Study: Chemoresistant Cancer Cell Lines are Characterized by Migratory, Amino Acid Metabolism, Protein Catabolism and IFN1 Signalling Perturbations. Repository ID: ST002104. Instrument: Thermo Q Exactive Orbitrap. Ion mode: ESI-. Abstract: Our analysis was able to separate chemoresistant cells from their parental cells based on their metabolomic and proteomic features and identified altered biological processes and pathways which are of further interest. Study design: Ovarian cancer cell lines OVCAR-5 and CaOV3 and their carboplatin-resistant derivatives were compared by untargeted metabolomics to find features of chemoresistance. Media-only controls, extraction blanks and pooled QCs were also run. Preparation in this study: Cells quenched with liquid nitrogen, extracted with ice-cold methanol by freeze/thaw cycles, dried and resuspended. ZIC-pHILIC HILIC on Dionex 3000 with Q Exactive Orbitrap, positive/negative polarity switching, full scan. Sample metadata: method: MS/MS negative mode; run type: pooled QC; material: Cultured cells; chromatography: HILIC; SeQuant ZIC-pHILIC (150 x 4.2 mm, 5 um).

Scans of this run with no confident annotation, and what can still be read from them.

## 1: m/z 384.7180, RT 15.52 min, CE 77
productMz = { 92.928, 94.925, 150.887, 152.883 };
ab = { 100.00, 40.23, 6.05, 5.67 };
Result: Reads as inorganic or metal-containing ion. (p = 0.80)

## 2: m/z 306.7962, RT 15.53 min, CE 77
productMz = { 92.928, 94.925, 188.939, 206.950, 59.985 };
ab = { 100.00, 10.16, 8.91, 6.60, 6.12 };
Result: Reads as inorganic or metal-containing ion. (p = 0.80)

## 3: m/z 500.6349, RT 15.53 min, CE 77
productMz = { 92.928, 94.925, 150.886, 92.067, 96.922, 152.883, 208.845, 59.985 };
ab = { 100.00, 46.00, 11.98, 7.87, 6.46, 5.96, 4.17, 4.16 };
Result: Reads as inorganic or metal-containing ion. (p = 0.80)

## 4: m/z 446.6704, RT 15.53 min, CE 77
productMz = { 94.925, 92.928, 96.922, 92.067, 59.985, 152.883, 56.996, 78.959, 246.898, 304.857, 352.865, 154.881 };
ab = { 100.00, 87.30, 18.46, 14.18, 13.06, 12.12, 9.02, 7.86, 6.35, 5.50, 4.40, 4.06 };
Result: Reads as inorganic or metal-containing ion. (p = 0.80)

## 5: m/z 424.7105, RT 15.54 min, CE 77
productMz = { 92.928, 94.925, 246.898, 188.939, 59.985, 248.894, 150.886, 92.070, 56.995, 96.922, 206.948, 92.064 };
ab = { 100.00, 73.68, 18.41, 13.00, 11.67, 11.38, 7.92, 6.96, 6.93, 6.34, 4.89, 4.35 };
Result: Reads as inorganic or metal-containing ion. (p = 0.65)

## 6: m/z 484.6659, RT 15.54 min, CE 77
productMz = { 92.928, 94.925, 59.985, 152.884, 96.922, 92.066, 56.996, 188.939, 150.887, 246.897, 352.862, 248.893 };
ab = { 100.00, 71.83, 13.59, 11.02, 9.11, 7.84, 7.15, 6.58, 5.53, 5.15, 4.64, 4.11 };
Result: Reads as inorganic or metal-containing ion. (p = 0.80)

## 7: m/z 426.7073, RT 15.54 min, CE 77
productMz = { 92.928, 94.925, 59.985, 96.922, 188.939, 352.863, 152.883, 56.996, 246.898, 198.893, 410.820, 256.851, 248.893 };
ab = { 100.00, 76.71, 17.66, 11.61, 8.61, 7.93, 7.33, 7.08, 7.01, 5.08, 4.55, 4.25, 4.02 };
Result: Reads as inorganic or metal-containing ion. (p = 0.65)

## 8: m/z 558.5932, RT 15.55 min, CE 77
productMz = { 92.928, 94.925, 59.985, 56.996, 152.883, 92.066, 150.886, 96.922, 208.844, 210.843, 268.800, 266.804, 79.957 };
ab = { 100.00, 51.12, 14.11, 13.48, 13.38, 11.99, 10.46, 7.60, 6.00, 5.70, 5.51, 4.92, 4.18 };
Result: Reads as inorganic or metal-containing ion. (p = 0.80)

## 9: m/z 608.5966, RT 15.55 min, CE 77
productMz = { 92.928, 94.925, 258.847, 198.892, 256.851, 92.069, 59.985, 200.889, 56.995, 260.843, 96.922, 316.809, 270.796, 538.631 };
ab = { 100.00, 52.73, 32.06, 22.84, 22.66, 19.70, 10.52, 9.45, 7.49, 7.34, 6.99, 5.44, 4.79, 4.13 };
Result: Reads as inorganic or metal-containing ion. (p = 0.65)

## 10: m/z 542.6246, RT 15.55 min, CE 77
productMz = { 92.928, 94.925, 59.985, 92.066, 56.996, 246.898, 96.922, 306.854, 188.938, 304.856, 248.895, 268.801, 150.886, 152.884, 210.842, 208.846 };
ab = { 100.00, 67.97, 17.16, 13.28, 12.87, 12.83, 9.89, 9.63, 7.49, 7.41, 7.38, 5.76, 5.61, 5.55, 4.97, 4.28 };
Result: Reads as inorganic or metal-containing ion. (p = 0.65)

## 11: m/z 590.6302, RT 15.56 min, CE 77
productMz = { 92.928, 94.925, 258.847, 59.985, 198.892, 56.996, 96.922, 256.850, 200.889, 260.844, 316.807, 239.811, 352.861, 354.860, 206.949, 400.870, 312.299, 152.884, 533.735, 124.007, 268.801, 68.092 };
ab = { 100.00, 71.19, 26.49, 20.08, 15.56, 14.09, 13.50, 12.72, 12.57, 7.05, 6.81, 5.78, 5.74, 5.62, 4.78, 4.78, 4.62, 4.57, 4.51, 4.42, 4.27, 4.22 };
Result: Reads as inorganic or metal-containing ion. (p = 0.65)

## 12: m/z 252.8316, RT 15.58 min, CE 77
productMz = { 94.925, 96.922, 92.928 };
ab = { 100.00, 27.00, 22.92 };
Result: Reads as inorganic or metal-containing ion. (p = 0.80)

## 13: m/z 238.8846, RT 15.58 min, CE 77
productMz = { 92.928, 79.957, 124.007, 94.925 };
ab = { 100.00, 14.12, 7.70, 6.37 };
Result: Reads as inorganic or metal-containing ion. (p = 0.80)

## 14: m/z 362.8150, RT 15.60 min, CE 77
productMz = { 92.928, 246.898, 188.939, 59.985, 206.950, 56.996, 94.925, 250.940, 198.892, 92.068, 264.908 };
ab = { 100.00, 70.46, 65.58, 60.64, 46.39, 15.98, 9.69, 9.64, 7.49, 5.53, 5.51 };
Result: Reads as inorganic or metal-containing ion. (p = 0.80)

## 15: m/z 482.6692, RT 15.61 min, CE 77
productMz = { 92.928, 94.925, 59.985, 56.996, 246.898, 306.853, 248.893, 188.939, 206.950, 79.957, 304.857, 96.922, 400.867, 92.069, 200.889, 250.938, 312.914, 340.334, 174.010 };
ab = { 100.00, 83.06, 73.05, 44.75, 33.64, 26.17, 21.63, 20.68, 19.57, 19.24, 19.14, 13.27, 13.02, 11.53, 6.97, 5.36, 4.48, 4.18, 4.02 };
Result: Reads as inorganic or metal-containing ion. (p = 0.65) The spectrum may be mixed.

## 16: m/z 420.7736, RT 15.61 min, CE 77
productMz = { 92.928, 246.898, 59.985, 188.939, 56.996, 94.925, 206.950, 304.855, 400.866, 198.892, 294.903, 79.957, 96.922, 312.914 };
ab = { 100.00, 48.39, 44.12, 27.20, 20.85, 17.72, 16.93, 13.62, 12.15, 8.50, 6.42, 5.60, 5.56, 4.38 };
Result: Reads as inorganic or metal-containing ion. (p = 0.80)

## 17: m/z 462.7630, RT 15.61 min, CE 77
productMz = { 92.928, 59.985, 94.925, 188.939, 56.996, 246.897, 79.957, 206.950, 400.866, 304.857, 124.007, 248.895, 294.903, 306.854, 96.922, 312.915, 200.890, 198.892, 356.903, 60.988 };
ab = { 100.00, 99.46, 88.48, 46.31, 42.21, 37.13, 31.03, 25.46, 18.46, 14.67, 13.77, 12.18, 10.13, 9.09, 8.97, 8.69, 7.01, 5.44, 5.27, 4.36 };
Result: Reads as inorganic or metal-containing ion. (p = 0.80)

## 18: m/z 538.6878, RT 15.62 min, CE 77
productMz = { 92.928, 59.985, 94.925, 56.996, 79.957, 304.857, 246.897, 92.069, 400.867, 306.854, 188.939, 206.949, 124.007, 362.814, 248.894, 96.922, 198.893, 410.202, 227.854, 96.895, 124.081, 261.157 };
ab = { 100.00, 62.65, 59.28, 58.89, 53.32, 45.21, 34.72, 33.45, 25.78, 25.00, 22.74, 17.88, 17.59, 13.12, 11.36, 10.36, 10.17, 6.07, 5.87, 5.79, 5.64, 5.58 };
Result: Reads as inorganic or metal-containing ion. (p = 0.80)

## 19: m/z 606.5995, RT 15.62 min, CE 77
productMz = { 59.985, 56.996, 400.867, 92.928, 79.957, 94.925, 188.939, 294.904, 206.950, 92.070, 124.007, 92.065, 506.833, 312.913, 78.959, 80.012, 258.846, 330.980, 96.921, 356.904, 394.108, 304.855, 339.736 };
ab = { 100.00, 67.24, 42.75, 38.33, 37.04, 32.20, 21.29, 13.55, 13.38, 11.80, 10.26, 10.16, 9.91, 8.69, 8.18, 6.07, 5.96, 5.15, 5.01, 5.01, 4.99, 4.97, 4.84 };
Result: Reads as inorganic or metal-containing ion. (p = 0.65) The spectrum may be mixed.
